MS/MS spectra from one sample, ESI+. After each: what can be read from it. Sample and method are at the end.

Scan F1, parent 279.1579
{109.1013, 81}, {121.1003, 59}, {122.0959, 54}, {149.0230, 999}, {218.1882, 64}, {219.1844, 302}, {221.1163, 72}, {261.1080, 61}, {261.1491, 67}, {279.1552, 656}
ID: [M+H]+ of C16H22O4; a weak lead is Dibutyl phthalate, CCCCOC(=O)c1ccccc1C(=O)OCCCC or something close to it. Class: Benzene and substituted derivatives. Eluted at 31.5 min.
Possible structures for C16H22O4 [M+H]+ (probability): Dibutyl phthalate, CCCCOC(=O)c1ccccc1C(=O)OCCCC (28%); Diisobutyl phthalate, CC(C)COC(=O)c1ccccc1C(=O)OCC(C)C (4%); other (68%)
Peaks: m/z 109.1013 C8H13+; m/z 121.1003 C9H13+; m/z 149.0230 C8H5O3+; m/z 221.1163 C13H17O3+

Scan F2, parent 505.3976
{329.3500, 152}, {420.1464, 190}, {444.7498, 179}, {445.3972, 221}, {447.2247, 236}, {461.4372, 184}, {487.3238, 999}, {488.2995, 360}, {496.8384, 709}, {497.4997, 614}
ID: Best ion formula, uncertain: C30H53N2O4+. This scan alone may not settle the call. Much of the strong signal is not assigned to this ion. Eluted at 31.6 min.

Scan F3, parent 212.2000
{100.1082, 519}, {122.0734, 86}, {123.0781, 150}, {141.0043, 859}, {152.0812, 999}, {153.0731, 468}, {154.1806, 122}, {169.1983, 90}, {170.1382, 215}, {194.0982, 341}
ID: Best ion formula, uncertain: C13H26NO+. This scan alone may not settle the call. Much of the strong signal is not assigned to this ion. Eluted at 31.6 min.

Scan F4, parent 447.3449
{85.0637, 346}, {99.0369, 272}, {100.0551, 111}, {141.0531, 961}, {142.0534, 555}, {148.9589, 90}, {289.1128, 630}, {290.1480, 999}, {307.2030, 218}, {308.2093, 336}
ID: Best ion formula, uncertain: C28H47O4+. This scan alone may not settle the call. Much of the strong signal is not assigned to this ion. Eluted at 31.6 min.

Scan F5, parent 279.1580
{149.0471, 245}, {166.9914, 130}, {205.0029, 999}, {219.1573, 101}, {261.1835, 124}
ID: The ion is C16H23O4+. This scan alone may not settle the call. Much of the strong signal is not assigned to this ion. Eluted at 31.7 min.

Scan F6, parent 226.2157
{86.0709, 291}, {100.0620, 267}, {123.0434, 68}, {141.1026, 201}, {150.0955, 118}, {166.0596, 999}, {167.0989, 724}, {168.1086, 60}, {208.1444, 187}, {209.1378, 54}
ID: Not annotated. Eluted at 31.7 min.

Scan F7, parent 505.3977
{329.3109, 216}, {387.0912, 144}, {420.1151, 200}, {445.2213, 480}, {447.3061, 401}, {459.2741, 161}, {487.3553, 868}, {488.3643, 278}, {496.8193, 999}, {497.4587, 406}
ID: Best ion formula, uncertain: C30H53N2O4+. This scan alone may not settle the call. Much of the strong signal is not assigned to this ion. Eluted at 31.9 min.

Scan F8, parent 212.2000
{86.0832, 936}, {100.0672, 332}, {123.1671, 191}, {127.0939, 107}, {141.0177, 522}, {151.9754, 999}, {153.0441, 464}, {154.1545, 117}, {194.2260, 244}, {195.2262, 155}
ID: Best ion formula, uncertain: C13H26NO+. Much of the strong signal is not assigned to this ion. Eluted at 32.0 min.

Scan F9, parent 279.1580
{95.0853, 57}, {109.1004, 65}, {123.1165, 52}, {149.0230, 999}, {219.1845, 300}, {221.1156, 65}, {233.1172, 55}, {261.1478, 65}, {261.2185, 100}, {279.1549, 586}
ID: Ion C16H23O4+, likely [M+H]+ of C16H22O4; structure open. Class: Benzene and substituted derivatives. Eluted at 32.1 min.
Possible structures for C16H22O4 [M+H]+ (probability): Dibutyl phthalate, CCCCOC(=O)c1ccccc1C(=O)OCCCC (13%); Octyl hydrogen phthalate, CCCCCCCCOC(=O)c1ccccc1C(=O)O (4%); Diisobutyl phthalate, CC(C)COC(=O)c1ccccc1C(=O)OCC(C)C (3%); other (80%)
Peaks: m/z 95.0853 C7H11+; m/z 109.1004 C8H13+; m/z 123.1165 C9H15+; m/z 149.0230 C8H5O3+; m/z 233.1172 C14H17O3+; m/z 261.1478 C16H21O3+

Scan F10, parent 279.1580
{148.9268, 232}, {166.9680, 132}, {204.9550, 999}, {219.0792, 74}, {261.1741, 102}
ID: The ion is C16H23O4+. This scan alone may not settle the call. Much of the strong signal is not assigned to this ion. Eluted at 32.1 min.

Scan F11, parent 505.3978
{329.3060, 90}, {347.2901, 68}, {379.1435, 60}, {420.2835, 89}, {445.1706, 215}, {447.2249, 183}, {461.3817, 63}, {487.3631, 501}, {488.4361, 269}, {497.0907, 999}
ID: Best ion formula, uncertain: C30H53N2O4+. This scan alone may not settle the call. Much of the strong signal is not assigned to this ion. Eluted at 32.2 min.

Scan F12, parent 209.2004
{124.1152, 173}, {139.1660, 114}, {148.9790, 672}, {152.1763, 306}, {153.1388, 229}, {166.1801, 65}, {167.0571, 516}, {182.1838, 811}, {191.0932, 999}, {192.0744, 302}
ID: Neutral losses: C4H8 to 153.1388. Low-mass fragments fit 153.1388 C9H17N2+. Eluted at 32.2 min.

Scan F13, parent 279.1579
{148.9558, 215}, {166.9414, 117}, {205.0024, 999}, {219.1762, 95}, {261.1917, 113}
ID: The ion is C16H23O4+. This scan alone may not settle the call. Much of the strong signal is not assigned to this ion. Eluted at 32.2 min.

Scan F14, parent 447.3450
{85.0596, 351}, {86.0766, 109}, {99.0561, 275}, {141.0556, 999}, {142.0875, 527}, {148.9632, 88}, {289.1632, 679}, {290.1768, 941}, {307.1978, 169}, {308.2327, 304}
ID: Best ion formula, uncertain: C28H47O4+. This scan alone may not settle the call. Much of the strong signal is not assigned to this ion. Eluted at 32.3 min.

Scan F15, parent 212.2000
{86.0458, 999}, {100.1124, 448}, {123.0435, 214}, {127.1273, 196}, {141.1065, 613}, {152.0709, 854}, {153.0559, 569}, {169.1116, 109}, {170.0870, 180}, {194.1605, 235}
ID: Best ion formula, uncertain: C13H26NO+. Much of the strong signal is not assigned to this ion. Eluted at 32.3 min.

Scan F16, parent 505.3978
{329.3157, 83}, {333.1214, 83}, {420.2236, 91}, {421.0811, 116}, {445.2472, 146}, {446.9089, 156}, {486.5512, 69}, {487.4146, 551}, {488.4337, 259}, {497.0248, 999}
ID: Best ion formula, uncertain: C30H53N2O4+. This scan alone may not settle the call. Much of the strong signal is not assigned to this ion. Eluted at 32.4 min.

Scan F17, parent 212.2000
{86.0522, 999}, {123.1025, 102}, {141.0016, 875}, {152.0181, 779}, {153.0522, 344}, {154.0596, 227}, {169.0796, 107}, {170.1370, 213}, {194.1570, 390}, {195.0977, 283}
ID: Best ion formula, uncertain: C13H26NO+. Much of the strong signal is not assigned to this ion. Eluted at 32.5 min.

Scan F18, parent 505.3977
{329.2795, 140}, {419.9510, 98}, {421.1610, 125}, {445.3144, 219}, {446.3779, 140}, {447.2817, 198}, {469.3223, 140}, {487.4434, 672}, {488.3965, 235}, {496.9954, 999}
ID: Best ion formula, uncertain: C30H53N2O4+. This scan alone may not settle the call. Much of the strong signal is not assigned to this ion. Eluted at 32.5 min.

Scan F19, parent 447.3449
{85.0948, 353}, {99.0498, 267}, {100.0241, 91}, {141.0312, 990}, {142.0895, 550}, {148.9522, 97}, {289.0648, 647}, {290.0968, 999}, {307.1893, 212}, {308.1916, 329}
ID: Best ion formula, uncertain: C28H47O4+. This scan alone may not settle the call. Much of the strong signal is not assigned to this ion. Eluted at 32.6 min.

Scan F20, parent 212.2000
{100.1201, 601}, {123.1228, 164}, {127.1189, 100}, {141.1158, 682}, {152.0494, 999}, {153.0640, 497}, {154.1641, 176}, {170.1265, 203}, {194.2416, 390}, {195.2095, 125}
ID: Best ion formula, uncertain: C13H26NO+. This scan alone may not settle the call. Much of the strong signal is not assigned to this ion. Eluted at 32.6 min.

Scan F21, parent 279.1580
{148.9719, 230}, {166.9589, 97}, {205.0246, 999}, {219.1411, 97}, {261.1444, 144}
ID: The ion is C16H23O4+. This scan alone may not settle the call. Much of the strong signal is not assigned to this ion. Eluted at 32.7 min.

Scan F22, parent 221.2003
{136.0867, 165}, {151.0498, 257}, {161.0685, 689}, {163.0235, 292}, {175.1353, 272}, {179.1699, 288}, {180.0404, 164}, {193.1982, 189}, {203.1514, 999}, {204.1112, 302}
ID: No confident match or formula. Eluted at 32.8 min.

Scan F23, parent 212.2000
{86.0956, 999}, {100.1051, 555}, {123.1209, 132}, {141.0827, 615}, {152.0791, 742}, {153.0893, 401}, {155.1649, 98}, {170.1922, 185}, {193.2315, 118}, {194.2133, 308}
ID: Best ion formula, uncertain: C13H26NO+. Much of the strong signal is not assigned to this ion. Eluted at 32.8 min.

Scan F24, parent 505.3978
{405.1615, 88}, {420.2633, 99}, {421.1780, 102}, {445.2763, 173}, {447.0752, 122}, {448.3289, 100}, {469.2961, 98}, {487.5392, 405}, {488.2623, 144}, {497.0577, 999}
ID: Best ion formula, uncertain: C30H53N2O4+. This scan alone may not settle the call. Much of the strong signal is not assigned to this ion. Eluted at 32.8 min.

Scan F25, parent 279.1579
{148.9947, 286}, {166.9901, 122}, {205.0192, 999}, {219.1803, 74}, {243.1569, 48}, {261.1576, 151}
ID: The ion is C16H23O4+. This scan alone may not settle the call. Much of the strong signal is not assigned to this ion. Eluted at 32.9 min.

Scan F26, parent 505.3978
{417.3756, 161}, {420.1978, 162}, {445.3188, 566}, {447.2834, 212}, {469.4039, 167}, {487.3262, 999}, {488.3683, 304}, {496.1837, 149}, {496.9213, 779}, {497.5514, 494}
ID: Best ion formula, uncertain: C30H53N2O4+. Eluted at 33.0 min.

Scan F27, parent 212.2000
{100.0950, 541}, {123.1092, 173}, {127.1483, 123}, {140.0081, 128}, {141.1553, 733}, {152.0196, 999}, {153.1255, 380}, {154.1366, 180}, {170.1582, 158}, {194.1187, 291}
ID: Best ion formula, uncertain: C13H26NO+. Much of the strong signal is not assigned to this ion. Eluted at 33.1 min.

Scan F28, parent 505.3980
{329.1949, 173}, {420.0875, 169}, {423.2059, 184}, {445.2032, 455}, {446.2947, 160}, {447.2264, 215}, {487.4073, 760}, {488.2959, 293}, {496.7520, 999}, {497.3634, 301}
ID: Best ion formula, uncertain: C30H53N2O4+. This scan alone may not settle the call. Much of the strong signal is not assigned to this ion. Eluted at 33.1 min.

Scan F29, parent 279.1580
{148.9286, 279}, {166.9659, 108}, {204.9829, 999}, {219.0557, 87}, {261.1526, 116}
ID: The ion is C16H23O4+. This scan alone may not settle the call. Much of the strong signal is not assigned to this ion. Eluted at 33.2 min.

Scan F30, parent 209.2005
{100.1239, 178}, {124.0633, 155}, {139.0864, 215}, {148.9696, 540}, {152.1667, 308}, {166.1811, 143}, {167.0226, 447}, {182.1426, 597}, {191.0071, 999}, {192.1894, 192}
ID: No confident match or formula. Eluted at 33.3 min.

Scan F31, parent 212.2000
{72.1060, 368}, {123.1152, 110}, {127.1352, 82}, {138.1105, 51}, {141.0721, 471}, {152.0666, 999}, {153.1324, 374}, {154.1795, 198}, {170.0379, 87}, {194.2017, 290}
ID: Best ion formula, uncertain: C13H26NO+. Much of the strong signal is not assigned to this ion. Eluted at 33.4 min.

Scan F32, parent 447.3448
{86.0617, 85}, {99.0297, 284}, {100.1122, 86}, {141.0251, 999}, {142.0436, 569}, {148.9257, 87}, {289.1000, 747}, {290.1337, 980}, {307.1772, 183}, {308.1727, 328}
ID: Best ion formula, uncertain: C28H47O4+. This scan alone may not settle the call. Much of the strong signal is not assigned to this ion. Eluted at 33.6 min.

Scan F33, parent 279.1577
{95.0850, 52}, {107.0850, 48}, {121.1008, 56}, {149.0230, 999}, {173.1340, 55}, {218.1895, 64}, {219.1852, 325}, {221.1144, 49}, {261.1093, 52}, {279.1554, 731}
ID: Ion C16H23O4+, likely [M+H]+ of C16H22O4; structure open. Class: Benzene and substituted derivatives. Eluted at 33.6 min.
Possible structures for C16H22O4 [M+H]+ (probability): Dibutyl phthalate, CCCCOC(=O)c1ccccc1C(=O)OCCCC (13%); Octyl hydrogen phthalate, CCCCCCCCOC(=O)c1ccccc1C(=O)O (4%); Diisobutyl phthalate, CC(C)COC(=O)c1ccccc1C(=O)OCC(C)C (4%); other (79%)
Peaks: m/z 95.0850 C7H11+; m/z 107.0850 C8H11+; m/z 121.1008 C9H13+; m/z 149.0230 C8H5O3+; m/z 279.1554 C16H23O4+ (precursor)

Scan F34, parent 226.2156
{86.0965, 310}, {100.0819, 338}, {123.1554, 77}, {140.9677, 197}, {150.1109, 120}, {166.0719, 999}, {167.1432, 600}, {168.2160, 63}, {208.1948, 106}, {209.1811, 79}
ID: Best ion formula, uncertain: C14H28NO+. Much of the strong signal is not assigned to this ion. Eluted at 33.7 min.

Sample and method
Species named by the depositors: Homo sapiens
Mass spectrometer: LTQ Velos ETD
Sample metadata: method: LC-MS/MS lipidomics positive mode
Title: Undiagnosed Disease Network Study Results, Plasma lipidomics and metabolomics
